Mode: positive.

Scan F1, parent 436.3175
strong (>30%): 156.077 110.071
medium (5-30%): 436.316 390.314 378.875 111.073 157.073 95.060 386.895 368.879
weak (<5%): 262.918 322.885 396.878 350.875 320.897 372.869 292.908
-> Small ions: 156.077 C6H10N3O2+, 110.071 C5H8N3+, 95.060 C5H7N2+. Candidate ion formulas, none certain: C24H42N3O4+ (47% of fragment height). Observed at 5.6 min.

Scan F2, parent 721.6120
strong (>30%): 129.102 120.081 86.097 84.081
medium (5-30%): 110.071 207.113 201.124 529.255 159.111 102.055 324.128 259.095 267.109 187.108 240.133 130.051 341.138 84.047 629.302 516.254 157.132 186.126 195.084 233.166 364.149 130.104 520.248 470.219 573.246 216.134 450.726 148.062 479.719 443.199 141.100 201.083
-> Small ions: 148.062 C6H6N5+, 129.102 C6H13N2O+, 120.081 C8H10N+, 110.071 C5H8N3+, 84.081 C5H10N+. Observed at 4.6 min.

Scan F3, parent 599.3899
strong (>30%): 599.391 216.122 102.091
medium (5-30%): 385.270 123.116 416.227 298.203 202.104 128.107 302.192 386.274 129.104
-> Small ions: 128.107 C7H14NO+, 102.091 C5H12NO+. Observed at 3.0 min.

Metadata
Organism: Mus musculus
Mass spectrometer: impact
Study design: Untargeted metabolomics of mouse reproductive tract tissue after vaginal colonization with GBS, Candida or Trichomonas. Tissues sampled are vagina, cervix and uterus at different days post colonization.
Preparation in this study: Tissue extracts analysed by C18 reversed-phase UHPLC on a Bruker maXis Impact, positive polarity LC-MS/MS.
Material: cervix
Method: C18 RP-UHPLC positive maXis Impact
Treatment: GBS colonization
Tags: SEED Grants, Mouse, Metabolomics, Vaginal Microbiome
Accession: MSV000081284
